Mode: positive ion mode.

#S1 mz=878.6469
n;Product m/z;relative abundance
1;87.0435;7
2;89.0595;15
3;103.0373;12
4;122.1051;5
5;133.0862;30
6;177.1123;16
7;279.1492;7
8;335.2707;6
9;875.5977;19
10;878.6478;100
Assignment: Fragments with one fitting formula: 133.0862 C6H13O3+, 103.0373 C4H7O3+, 89.0595 C4H9O2+, 87.0435 C4H7O2+. Often a marker: 133.0862 (polyethylene glycol unit), 89.0595 (polyethylene glycol unit); isomers are possible. No confident formula. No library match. It comes off at 404 s.

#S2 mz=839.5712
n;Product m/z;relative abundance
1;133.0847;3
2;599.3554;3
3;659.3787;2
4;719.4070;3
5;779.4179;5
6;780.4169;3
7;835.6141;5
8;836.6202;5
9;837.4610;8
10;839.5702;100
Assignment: Tentative composition C41H84NaO15+. This ion alone may not settle the call. It comes off at 407 s.

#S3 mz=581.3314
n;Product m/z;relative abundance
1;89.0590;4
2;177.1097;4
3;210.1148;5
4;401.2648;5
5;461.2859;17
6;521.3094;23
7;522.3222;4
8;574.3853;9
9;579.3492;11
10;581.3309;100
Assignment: Losses from the precursor: C2H4O2 to 521.3094, C6H12O6 to 401.2648. Fragments with one fitting formula: 89.0590 C4H9O2+. Often a marker: 89.0590 (polyethylene glycol unit); isomers are possible. No confident formula. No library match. It comes off at 401 s.

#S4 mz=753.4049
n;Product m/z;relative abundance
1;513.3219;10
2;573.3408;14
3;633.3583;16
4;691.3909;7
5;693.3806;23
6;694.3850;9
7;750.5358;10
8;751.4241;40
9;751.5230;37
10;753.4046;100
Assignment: Losses from the precursor: C2H4O2 to 693.3806, C6H12O6 to 573.3408. No confident formula. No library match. It comes off at 403 s.

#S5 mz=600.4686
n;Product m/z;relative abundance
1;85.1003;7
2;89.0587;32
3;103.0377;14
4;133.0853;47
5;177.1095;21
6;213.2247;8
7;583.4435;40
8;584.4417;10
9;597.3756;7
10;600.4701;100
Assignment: Fragments with one fitting formula: 103.0377 C4H7O3+, 89.0587 C4H9O2+, 85.1003 C6H13+. Often a marker: 89.0587 (polyethylene glycol unit); isomers are possible. No confident formula. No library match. It comes off at 392 s.

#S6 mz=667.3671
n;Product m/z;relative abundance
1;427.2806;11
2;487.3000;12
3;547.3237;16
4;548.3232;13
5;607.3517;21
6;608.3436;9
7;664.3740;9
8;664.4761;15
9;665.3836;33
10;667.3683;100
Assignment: Losses from the precursor: C6H12O6 to 487.3000. No confident formula. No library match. It comes off at 398 s.

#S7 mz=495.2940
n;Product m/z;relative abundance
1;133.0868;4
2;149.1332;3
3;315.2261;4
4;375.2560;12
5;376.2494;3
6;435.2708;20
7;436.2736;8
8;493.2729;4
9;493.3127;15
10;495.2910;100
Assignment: Tentative composition C25H44NaO8+. This scan alone may not settle the call. It comes off at 400 s.

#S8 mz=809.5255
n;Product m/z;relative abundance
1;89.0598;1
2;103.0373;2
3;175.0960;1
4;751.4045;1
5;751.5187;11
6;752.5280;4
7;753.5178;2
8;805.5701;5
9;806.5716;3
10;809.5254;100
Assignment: Fragments with one fitting formula: 89.0598 C4H9O2+. No confident formula. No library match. It comes off at 407 s.

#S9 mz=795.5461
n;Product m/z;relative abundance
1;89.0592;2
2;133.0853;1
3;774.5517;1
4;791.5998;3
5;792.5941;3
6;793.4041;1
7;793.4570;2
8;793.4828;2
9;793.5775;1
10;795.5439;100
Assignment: Tentative composition C39H80NaO14+. This ion alone may not settle the call. It comes off at 406 s.

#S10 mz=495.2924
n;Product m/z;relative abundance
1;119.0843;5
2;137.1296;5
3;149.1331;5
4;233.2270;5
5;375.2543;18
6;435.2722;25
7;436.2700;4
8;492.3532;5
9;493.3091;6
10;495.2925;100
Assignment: Tentative composition C25H44NaO8+. This scan alone may not settle the call. It comes off at 398 s.

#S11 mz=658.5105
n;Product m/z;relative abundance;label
1;89.0587;28;C4H9O2+
2;103.0385;11;C4H7O3+
3;113.1330;3;
4;133.0843;26;C6H13O3+
5;147.0671;4;
6;177.1121;10;C8H17O4+
7;271.2623;4;C17H35O2+
8;641.4828;21;C33H69O11+ (loss of NH3)
9;655.4734;3;
10;658.5099;100;precursor
Assignment: Tentatively C13-Alcohol-10-ethoxylate, CCCCCCCCCCCCCOCCOCCOCCOCCOCCOCCOCCOCCOCCOCCO or a related isomer (C33H68O11, [M+NH4]+). Class: Organooxygen compounds. Estimated probability 0.51. It comes off at 411 s.
Structure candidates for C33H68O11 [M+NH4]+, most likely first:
C13-Alcohol-10-ethoxylate, CCCCCCCCCCCCCOCCOCCOCCOCCOCCOCCOCCOCCOCCOCCO: 0.40
CC(C)CCCCCCCCCCOCCOCCOCCOCCOCCOCCOCCOCCOCCOCCO: 0.07
not listed: 0.53

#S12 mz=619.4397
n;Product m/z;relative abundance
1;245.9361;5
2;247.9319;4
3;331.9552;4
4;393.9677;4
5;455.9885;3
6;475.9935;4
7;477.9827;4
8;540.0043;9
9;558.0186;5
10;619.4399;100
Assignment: Tentative composition C31H64NaO10+. This ion alone may not settle the call. It comes off at 411 s.

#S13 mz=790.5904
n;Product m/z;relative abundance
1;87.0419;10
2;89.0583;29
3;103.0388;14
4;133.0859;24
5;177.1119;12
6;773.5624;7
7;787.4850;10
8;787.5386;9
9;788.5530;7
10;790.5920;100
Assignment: Losses from the precursor: NH3 to 773.5624. Fragments with one fitting formula: 133.0859 C6H13O3+, 103.0388 C4H7O3+, 89.0583 C4H9O2+. Often a marker: 133.0859 (polyethylene glycol unit), 89.0583 (polyethylene glycol unit); isomers are possible. No confident formula. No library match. It comes off at 408 s.

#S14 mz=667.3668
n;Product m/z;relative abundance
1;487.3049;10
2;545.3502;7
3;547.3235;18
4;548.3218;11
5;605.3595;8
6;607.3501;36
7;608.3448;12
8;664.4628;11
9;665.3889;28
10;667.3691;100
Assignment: Losses from the precursor: C6H12O6 to 487.3049. No confident formula. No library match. It comes off at 400 s.

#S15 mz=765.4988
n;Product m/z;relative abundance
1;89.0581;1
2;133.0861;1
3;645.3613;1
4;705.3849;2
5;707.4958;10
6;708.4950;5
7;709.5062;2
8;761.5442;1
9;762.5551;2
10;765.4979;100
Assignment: Fragments with one fitting formula: 133.0861 C6H13O3+, 89.0581 C4H9O2+. No confident formula. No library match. It comes off at 408 s.

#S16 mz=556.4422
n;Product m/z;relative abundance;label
1;85.1012;11;C6H13+
2;89.0585;26;C4H9O2+
3;133.0857;39;C6H13O3+
4;177.1122;23;C8H17O4+
5;257.2468;9;C16H33O2+
6;301.2744;17;C21H35N+•
7;371.2261;11;C16H35O9+
8;539.4178;58;
9;540.4203;24;
10;556.4430;100;precursor
Assignment: The ion is C28H62NO9+. Estimated probability 1.00. It comes off at 393 s.

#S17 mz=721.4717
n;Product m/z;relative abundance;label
1;103.0374;1;C4H7O3+
2;117.0903;1;C6H13O2+
3;133.0868;1;
4;663.4681;9;C35H67O11+ (loss of H3NaO2)
5;664.4669;4;
6;665.4792;1;
7;717.5263;2;
8;718.5195;2;
9;719.4117;1;
10;721.4715;100;precursor
Assignment: Tentatively CCCCCCCCCCCCCOCCOCCOCCOCCOCCOCCOCCOCCOCCOCCOCC(=O)O or a related isomer (C35H70O13, [M+Na]+). Estimated probability 0.69. It comes off at 409 s.
Structure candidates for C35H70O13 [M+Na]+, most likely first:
CCCCCCCCCCCCCOCCOCCOCCOCCOCCOCCOCCOCCOCCOCCOCC(=O)O: 0.69
not listed: 0.31

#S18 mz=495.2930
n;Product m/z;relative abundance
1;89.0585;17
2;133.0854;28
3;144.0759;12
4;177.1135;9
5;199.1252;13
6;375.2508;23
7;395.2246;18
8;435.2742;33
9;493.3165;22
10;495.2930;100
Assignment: Tentative composition C25H44NaO8+. This scan alone may not settle the call. It comes off at 403 s.

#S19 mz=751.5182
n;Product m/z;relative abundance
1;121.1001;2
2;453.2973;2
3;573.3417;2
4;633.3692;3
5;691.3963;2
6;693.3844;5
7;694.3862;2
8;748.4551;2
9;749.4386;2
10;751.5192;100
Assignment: Tentative composition C37H76NaO13+. This ion alone may not settle the call. It comes off at 409 s.

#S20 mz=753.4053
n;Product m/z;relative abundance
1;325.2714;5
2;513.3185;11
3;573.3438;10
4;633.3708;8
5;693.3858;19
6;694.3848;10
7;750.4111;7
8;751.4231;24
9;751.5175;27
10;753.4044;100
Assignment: Losses from the precursor: C6H12O6 to 573.3438. No confident formula. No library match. It comes off at 399 s.

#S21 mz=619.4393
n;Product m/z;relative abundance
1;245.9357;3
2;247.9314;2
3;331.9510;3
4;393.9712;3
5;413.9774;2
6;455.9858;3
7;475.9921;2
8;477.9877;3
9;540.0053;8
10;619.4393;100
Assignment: Tentative composition C31H64NaO10+. This ion alone may not settle the call. It comes off at 412 s.

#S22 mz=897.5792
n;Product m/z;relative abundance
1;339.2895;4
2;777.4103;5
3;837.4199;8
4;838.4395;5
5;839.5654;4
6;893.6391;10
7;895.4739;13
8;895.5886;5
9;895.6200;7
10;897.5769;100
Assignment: No confident formula. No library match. It comes off at 404 s.

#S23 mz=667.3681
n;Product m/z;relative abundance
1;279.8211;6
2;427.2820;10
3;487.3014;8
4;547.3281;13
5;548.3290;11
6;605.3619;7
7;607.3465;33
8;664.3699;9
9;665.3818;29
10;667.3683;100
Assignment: Losses from the precursor: C2H4O2 to 607.3465, C6H12O6 to 487.3014. No confident formula. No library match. It comes off at 397 s.

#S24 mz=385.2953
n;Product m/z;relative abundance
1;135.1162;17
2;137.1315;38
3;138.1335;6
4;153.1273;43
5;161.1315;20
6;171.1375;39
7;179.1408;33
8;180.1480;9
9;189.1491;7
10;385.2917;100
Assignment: Fragments with one fitting formula: 171.1375 C10H19O2+, 161.1315 C12H17+, 153.1273 C10H17O+, 137.1315 C10H17+, 135.1162 C10H15+. No confident formula. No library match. It comes off at 398 s.

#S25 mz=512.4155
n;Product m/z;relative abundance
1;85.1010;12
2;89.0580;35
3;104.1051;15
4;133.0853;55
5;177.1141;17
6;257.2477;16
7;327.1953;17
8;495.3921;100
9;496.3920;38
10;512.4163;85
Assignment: Tentative composition C26H58NO8+. This scan alone may not settle the call. It comes off at 394 s.

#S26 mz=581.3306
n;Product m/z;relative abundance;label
1;89.0599;10;C4H9O2+
2;133.0863;6;
3;401.2681;14;
4;402.2681;6;
5;461.2838;17;C25H42NaO6+
6;519.3353;7;
7;521.3092;25;C29H45O8+ (loss of H5NaO2)
8;522.3135;10;
9;579.3493;26;
10;581.3307;100;precursor
Assignment: Tentative composition C29H50NaO10+. Estimated probability 0.57. It comes off at 400 s.

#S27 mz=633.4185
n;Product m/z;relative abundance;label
1;575.4150;12;C31H59O9+ (loss of H3NaO2)
2;576.4197;4;
3;577.4232;1;
4;630.4758;1;
5;631.4410;1;
6;633.4196;100;precursor
Assignment: [M+Na]+ of C31H62O11; probably CCCCCCCCCCCCCOCCOCCOCCOCCOCCOCCOCCOCCOCC(=O)O or a near isomer. Estimated probability 0.79. It comes off at 410 s.
Structure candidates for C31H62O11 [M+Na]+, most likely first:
CCCCCCCCCCCCCOCCOCCOCCOCCOCCOCCOCCOCCOCC(=O)O: 0.79
not listed: 0.21

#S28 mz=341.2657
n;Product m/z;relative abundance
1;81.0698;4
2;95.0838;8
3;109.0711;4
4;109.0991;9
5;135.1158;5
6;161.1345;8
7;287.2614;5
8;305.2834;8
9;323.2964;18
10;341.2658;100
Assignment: Tentative composition C20H37O4+. This scan alone may not settle the call. It comes off at 397 s.

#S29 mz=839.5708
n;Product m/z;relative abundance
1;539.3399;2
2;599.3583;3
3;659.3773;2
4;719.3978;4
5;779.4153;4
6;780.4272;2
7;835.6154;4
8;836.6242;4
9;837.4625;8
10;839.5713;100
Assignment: Tentative composition C41H84NaO15+. This ion alone may not settle the call. It comes off at 406 s.

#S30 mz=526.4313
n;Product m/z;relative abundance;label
1;89.0585;33;
2;133.0841;24;
3;177.1128;15;
4;327.2003;27;C14H31O8+
5;421.3423;7;
6;509.4011;100;C27H57O8+ (loss of NH3)
7;510.4062;20;
8;523.3330;7;
9;524.3474;9;
10;526.4293;60;precursor
Assignment: Tentative composition C27H60NO8+. This ion alone may not settle the call. Estimated probability 0.78. It comes off at 414 s.

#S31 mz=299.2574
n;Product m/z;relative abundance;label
1;81.0696;13;C6H9+
2;83.0841;10;C6H11+
3;97.0993;10;
4;123.1174;12;
5;141.1258;34;C9H17O+
6;240.2315;10;
7;245.2265;10;C18H29+ (loss of 3 H2O)
8;253.2499;18;C17H33O+ (loss of CH2O2)
9;281.2505;17;
10;299.2564;100;precursor
Assignment: The ion is C18H35O3+. This scan alone may not settle the call. Estimated probability 0.97. It comes off at 395 s.
Structure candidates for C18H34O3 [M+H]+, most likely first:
FA 18:1+1O, CCCCCCCCC1OC1CCCCCCCC(=O)O: 0.09
10-Oxooctadecanoic acid, CCCCCCCCC(=O)CCCCCCCCC(=O)O: 0.08
not listed: 0.83

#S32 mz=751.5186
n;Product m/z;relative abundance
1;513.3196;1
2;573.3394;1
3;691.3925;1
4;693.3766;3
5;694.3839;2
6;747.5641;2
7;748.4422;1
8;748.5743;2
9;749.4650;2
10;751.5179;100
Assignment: Tentative composition C37H76NaO13+. This ion alone may not settle the call. It comes off at 408 s.

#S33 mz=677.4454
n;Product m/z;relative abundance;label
1;184.0727;1;
2;560.3319;1;
3;619.3435;1;
4;619.4409;11;C33H63O10+ (loss of H3NaO2)
5;620.4451;2;
6;621.4541;1;
7;673.4913;1;
8;674.4852;1;
9;675.4873;1;
10;677.4453;100;precursor
Assignment: Tentative composition C33H66NaO12+. This ion alone may not settle the call. Estimated probability 0.67. It comes off at 410 s.

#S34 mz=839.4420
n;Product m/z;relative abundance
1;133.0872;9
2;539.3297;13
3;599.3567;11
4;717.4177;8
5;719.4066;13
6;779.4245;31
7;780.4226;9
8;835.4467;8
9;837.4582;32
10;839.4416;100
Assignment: Tentative composition C41H68NaO16+. This scan alone may not settle the call. It comes off at 403 s.

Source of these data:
Organism: Homo sapiens
MS platform: maXis impact HD
Preparation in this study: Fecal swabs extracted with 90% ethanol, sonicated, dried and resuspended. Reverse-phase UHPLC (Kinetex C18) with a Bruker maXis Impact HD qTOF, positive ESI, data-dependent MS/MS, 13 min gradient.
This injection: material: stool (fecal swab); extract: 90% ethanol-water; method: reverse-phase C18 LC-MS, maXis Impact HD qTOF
Data set: American Gut Phase 1 - Metabolomics
Accession: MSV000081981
